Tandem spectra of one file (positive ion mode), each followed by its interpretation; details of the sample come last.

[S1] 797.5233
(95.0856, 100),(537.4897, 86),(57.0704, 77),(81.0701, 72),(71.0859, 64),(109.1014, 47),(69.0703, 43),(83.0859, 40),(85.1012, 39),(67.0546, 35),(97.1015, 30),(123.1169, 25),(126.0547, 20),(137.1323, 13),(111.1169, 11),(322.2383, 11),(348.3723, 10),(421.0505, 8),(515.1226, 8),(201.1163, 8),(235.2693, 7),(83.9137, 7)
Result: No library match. No formula scored well. Retention time: 840 s.

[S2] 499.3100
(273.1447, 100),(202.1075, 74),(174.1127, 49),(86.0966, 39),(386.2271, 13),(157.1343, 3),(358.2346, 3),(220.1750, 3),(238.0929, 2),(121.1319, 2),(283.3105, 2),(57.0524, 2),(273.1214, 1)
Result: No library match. No formula scored well. Retention time: 512 s.

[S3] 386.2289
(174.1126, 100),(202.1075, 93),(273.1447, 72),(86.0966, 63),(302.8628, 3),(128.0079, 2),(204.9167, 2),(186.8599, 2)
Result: Ion formula probably C18H32N3O6+. Retention time: 440 s.

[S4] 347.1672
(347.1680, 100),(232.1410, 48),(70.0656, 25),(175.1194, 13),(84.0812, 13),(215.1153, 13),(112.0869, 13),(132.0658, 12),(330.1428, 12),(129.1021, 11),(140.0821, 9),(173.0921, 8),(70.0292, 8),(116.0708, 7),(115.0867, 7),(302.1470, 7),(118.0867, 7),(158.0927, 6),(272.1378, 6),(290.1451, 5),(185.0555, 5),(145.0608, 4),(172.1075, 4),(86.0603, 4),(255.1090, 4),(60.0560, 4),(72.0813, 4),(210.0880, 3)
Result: Assigned ions: 232.1410 C8H18N5O3+, 70.0656 C4H8N+. Ion C12H23N6O6+, likely [M+H]+ of C12H22N6O6; structure open. Retention time: 42 s.

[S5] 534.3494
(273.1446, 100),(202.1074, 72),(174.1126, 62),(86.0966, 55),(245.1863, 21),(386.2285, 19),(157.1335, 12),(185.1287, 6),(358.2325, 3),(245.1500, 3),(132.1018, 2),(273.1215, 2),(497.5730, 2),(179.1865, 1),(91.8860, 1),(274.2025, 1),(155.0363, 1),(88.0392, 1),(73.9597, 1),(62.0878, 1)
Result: Ion formula probably C24H48N5O8+. This ion alone may not settle the call. Retention time: 439 s.

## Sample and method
Organism: Paenibacillus alvei
Instrument: Q Exactive
Treatment: inoculated with Paenibacillus
Material: spent coffee grounds
Extract: methanol-water 1:1
Method: C18 positive mode Q Exactive
Time: 8 days
Dataset: Paenibacillus in spent coffee grounds
